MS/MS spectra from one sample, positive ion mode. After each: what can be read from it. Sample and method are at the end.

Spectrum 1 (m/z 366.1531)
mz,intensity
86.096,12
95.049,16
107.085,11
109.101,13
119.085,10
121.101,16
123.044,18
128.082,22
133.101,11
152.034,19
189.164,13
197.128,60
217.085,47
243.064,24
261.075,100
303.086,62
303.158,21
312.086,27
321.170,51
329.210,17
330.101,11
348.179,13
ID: Small ions: 133.101 C10H13+, 128.082 C5H10N3O+, 123.044 C7H7O2+, 121.101 C9H13+, 119.085 C9H11+, 109.101 C8H13+, 107.085 C8H11+, 95.049 C6H7O+, 86.096 C5H12N+. No formula scored well. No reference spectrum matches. It comes off at 3.4 min.

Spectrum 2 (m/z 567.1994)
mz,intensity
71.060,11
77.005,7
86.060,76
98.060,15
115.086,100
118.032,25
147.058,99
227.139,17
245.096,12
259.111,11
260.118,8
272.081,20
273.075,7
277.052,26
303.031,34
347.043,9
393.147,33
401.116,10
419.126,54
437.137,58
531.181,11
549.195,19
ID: Tentative composition C26H35N2O10S+. Confidence 0.77. It comes off at 4.1 min.
Peak assignments: 71.060 C3H7N2+ | 77.005 C2H5OS+ | 86.060 C4H8NO+ | 98.060 C5H8NO+ | 115.086 C5H11N2O+ | 118.032 C4H8NOS+ | 147.058 C5H11N2OS+ | 227.139 C11H19N2O3+ | 245.096 C18H13O+ | 272.081 C11H16N2O4S+• | 273.075 C15H13O5+ | 277.052 C14H13O4S+ | 303.031 C15H11O5S+ | 347.043 C13H15O9S+ | 393.147 C19H25N2O5S+ loss of C7H10O5 | 401.116 C20H21N2O5S+ loss of C6H14O5 | 419.126 C20H23N2O6S+ loss of C6H12O4 | 437.137 C20H25N2O7S+ loss of C6H10O3

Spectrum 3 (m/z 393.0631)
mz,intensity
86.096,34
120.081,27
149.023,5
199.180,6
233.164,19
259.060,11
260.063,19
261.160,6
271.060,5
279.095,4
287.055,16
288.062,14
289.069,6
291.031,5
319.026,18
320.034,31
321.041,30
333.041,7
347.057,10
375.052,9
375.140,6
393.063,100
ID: Reads as metal adduct ion. Confidence 0.52. It comes off at 3.8 min.

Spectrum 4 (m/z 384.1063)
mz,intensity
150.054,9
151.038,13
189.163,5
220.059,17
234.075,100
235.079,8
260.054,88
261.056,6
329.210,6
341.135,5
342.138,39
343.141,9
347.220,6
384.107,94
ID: Ion C20H18NO7+, likely [M+H]+ of C20H17NO7; structure open. Confidence 0.77. It comes off at 3.7 min.
Peak assignments: 150.054 C8H8NO2+ | 151.038 C8H7O3+ | 220.059 C11H10NO4+ loss of C9H8O3 | 234.075 C12H12NO4+ loss of C8H6O3 | 260.054 C13H10NO5+ loss of C7H8O2 | 384.107 precursor

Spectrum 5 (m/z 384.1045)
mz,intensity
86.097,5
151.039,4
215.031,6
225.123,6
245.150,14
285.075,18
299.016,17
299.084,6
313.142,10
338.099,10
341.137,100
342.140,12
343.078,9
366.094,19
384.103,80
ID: Ion formula C18H19NNaO7+; adduct and structure open. Another ion of the same compound would help confirm this. It comes off at 4.2 min.

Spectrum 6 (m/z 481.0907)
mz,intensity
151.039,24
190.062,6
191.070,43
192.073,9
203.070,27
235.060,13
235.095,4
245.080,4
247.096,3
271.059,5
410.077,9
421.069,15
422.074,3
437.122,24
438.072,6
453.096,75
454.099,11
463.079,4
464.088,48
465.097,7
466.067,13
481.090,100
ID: Precursor loses CO to 453.096, C2H4O2 to 421.069. Tentative formulas, best first: C28H17O8+, score 0.89. If C28H17O8+: fragment formulas: 463.079 C28H15O7+, 453.096 C27H17O7+, 151.039 C8H7O3+. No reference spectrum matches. It comes off at 4.3 min.

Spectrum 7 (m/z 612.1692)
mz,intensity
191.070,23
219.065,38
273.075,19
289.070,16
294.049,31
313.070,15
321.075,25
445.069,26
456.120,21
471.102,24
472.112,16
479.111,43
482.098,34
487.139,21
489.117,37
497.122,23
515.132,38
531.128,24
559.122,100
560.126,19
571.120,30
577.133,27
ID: Ion C30H30NO13+, likely [M+NH4]+ of C30H26O13; structure open. Confidence 0.79. It comes off at 4.2 min.
Peak assignments: 191.070 C11H11O3+ | 219.065 C12H11O4+ | 273.075 C15H13O5+ | 289.070 C15H13O6+ | 313.070 C17H13O6+ | 321.075 C19H13O5+ | 456.120 C27H20O7+• | 472.112 C27H20O8+• | 479.111 C29H19O7+ loss of CH11NO6 | 482.098 C28H18O8+• | 487.139 C28H23O8+ loss of C2H7NO5 | 489.117 C27H21O9+ loss of C3H9NO4 | 497.122 C29H21O8+ loss of CH9NO5 | 515.132 C29H23O9+ loss of CH7NO4 | 531.128 C29H23O10+ loss of CH7NO3 | 559.122 C30H23O11+ loss of 2 H2O + NH3 | 577.133 C30H25O12+ loss of H2O + NH3

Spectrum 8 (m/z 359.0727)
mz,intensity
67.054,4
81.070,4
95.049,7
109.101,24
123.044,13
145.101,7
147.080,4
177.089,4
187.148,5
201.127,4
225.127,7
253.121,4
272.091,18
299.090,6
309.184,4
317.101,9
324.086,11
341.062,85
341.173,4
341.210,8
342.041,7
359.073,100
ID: Ion C16H16NaO8+, likely [M+Na]+ of C16H16O8; structure open. Confidence 0.89. It comes off at 4.2 min.
Peak assignments: 67.054 C5H7+ | 81.070 C6H9+ | 95.049 C6H7O+ | 109.101 C8H13+ | 123.044 C7H7O2+ | 145.101 C11H13+ | 147.080 C10H11O+ | 341.062 C16H14NaO7+ loss of H2O | 359.073 precursor

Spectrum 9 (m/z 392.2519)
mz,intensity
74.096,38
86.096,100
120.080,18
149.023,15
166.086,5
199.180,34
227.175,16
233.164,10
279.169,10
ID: Tentatively Leu-Ile-Phe, CCC(C)C(NC(=O)C(N)CC(C)C)C(=O)NC(Cc1ccccc1)C(=O)O or a related isomer (C21H33N3O4, [M+H]+). Confidence 0.52. It comes off at 3.7 min.
Candidates for C21H33N3O4 [M+H]+, with the chance of each: Leu-Leu-Phe, CC(C)CC(N)C(=O)NC(CC(C)C)C(=O)NC(Cc1ccccc1)C(=O)O 0.14 | Ile-Leu-Phe, CCC(C)C(N)C(=O)NC(CC(C)C)C(=O)NC(Cc1ccccc1)C(=O)O 0.05 | Ile-Ile-Phe, CCC(C)C(N)C(=O)NC(C(=O)NC(Cc1ccccc1)C(=O)O)C(C)CC 0.04 | Leu-Ile-Phe, CCC(C)C(NC(=O)C(N)CC(C)C)C(=O)NC(Cc1ccccc1)C(=O)O 0.03 | something else 0.74
Peak assignments: 74.096 C4H12N+ | 86.096 C5H12N+ | 120.080 C8H10N+ | 149.023 C8H5O3+ | 166.086 C9H12NO2+ | 199.180 C11H23N2O+ loss of C10H11NO3 | 227.175 C12H23N2O2+ loss of C9H11NO2 | 233.164 C14H21N2O+ loss of C7H13NO3 | 279.169 C15H23N2O3+ loss of C6H11NO

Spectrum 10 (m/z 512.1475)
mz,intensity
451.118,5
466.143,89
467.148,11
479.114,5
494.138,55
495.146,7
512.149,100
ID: Precursor loses H2O to 494.138, CH2O2 to 466.143. Tentative formulas, best first: C25H26N3O7S+, score 0.19. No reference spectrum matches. It comes off at 4.2 min.

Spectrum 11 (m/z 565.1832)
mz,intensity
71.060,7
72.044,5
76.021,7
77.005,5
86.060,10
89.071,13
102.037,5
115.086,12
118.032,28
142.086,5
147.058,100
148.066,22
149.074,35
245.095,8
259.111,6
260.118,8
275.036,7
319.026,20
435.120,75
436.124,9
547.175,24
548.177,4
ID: Tentative formulas, best first: C26H33N2O10S+, score 0.63. If C26H33N2O10S+: fragments: 547.175 C26H31N2O9S+, 435.120 C20H23N2O7S+, 319.026 C15H11O6S+, 275.036 C14H11O4S+, 149.074 C5H13N2OS+, 147.058 C5H11N2OS+, 142.086 C7H12NO2+, 118.032 C4H8NOS+, 115.086 C5H11N2O+, 102.037 C4H8NS+, 89.071 C3H9N2O+, 86.060 C4H8NO+, 77.005 C2H5OS+, 76.021 C2H6NS+, 72.044 C3H6NO+, 71.060 C3H7N2+. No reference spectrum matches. It comes off at 3.7 min.

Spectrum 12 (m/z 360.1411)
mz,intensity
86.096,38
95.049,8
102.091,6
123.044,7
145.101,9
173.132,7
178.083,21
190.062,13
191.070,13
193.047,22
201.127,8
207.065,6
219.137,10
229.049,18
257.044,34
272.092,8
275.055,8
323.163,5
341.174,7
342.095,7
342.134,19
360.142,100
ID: Tentative formulas, best first: C17H23NNaO6+, score 0.59. The first would be C17H23NO6 as [M+Na]+. If C17H23NNaO6+: fragments: 272.092 C15H14NO4+, 219.137 C14H19O2+, 207.065 C11H11O4+, 201.127 C14H17O+, 193.047 C8H10NaO4+, 191.070 C11H11O3+, 178.083 C8H13NNaO2+, 173.132 C13H17+, 145.101 C11H13+, 123.044 C7H7O2+, 102.091 C5H12NO+, 95.049 C6H7O+, 86.096 C5H12N+. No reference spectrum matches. It comes off at 3.9 min.

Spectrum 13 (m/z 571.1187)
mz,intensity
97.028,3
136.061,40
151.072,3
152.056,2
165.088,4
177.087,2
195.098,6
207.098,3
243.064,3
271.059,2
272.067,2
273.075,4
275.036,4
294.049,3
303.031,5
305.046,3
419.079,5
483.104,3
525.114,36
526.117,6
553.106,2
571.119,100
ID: Tentative composition C29H24NaO11+. Another ion of the same compound would help confirm this. It comes off at 3.6 min.

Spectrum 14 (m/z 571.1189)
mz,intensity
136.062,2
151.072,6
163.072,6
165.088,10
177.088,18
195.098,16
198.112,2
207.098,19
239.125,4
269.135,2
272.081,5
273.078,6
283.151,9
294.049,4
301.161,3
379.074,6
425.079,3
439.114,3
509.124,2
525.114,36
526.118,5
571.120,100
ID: Ion C29H24NaO11+, likely [M+Na]+ of C29H24O11; structure open. Another ion of the same compound would help confirm this. Confidence 0.72. It comes off at 4.0 min.
Peak assignments: 151.072 C7H12NaO2+ | 163.072 C8H12NaO2+ | 177.088 C9H14NaO2+ | 294.049 C15H11NaO5+• | 439.114 C25H20NaO6+ loss of C4H4O5 | 525.114 C28H22NaO9+ loss of CH2O2 | 571.120 precursor

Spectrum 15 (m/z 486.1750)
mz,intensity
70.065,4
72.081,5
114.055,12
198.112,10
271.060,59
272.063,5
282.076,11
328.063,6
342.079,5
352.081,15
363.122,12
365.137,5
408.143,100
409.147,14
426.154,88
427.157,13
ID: Precursor loses C2H4O2 to 426.154. Small ions: 114.055 C5H8NO2+. Tentative formulas, best first: C26H32NO4S2+, score 0.38. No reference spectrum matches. It comes off at 4.1 min.

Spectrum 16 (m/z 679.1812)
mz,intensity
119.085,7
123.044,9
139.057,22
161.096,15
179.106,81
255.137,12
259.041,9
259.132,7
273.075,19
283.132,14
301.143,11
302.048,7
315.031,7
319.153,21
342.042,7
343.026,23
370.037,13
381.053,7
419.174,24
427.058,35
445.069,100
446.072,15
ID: Small ions: 123.044 C7H7O2+, 119.085 C9H11+. No formula scored well. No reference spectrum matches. It comes off at 4.1 min.

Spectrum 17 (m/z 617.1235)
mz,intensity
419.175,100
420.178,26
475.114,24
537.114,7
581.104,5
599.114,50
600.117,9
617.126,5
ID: Ion formula C30H26NaO13+; adduct and structure open. Another ion of the same compound would help confirm this. Some main peaks are unassigned, so the spectrum may be mixed. It comes off at 4.1 min.

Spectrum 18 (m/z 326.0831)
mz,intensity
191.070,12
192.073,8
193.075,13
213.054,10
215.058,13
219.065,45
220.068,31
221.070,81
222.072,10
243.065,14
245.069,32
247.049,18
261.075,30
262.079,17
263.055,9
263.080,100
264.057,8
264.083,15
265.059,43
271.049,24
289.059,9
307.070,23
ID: Probably not a sample metabolite as such: iron adduct ion, FeC9H24N3O4S+. Confidence 0.72. It comes off at 3.6 min.

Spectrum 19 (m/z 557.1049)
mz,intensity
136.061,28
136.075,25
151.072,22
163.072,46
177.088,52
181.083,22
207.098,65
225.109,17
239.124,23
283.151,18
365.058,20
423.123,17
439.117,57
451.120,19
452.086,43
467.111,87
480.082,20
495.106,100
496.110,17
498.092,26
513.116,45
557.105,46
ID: Tentative composition C30H21O11+. Another ion of the same compound would help confirm this. Confidence 0.54. It comes off at 3.9 min.
Peak assignments: 423.123 C27H19O5+ loss of C3H2O6 | 439.117 C27H19O6+ loss of C3H2O5 | 467.111 C28H19O7+ loss of C2H2O4 | 480.082 C28H16O8+• | 495.106 C29H19O8+ loss of CH2O3 | 498.092 C28H18O9+• | 513.116 C29H21O9+ loss of CO2 | 557.105 precursor

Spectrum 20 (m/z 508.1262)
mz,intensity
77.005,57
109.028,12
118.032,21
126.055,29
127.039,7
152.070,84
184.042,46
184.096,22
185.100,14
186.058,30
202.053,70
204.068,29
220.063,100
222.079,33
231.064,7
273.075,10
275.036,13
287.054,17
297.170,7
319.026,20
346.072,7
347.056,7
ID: Tentative formulas, best first: C23H26NO10S+, score 0.69. If C23H26NO10S+: fragment formulas: 347.056 C17H15O6S+, 346.072 C17H16NO5S+, 319.026 C15H11O6S+, 287.054 C15H11O6+, 275.036 C14H11O4S+, 273.075 C15H13O5+, 231.064 C13H11O4+, 222.079 C8H16NO4S+, 220.063 C8H14NO4S+, 204.068 C8H14NO3S+, 202.053 C8H12NO3S+, 186.058 C8H12NO2S+, 185.100 C10H17OS+, 184.096 C9H14NO3+, 184.042 C8H10NO2S+, 152.070 C8H10NO2+, 127.039 C6H7O3+, 109.028 C6H5O2+, 77.005 C2H5OS+. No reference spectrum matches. It comes off at 3.7 min.

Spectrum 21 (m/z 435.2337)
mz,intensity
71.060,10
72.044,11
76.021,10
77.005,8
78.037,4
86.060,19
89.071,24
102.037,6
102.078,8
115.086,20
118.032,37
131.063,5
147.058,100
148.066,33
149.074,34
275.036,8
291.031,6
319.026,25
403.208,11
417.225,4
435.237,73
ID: Precursor loses CH4O to 403.208. Small ions: 115.086 C5H11N2O+, 89.071 C3H9N2O+, 86.060 C4H8NO+, 72.044 C3H6NO+, 71.060 C3H7N2+. No formula scored well. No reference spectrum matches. It comes off at 3.7 min.

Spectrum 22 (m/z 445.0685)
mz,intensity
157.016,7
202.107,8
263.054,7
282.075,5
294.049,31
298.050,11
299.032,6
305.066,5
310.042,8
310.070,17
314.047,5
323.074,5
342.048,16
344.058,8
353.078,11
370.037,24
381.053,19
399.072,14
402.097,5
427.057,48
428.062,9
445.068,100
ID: Precursor loses H2O to 427.057, CH2O2 + H2O to 381.053, C2H5NO2 to 370.037. No formula scored well. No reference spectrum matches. It comes off at 3.7 min.

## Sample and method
Organism: Alternaria
Instrument: Q Exactive
Time: 3 weeks
Material: fungal culture extract
Method: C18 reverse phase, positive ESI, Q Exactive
Extract: ethyl acetate
Data set: Chemical and Genetic Fungal Diversity
Accession: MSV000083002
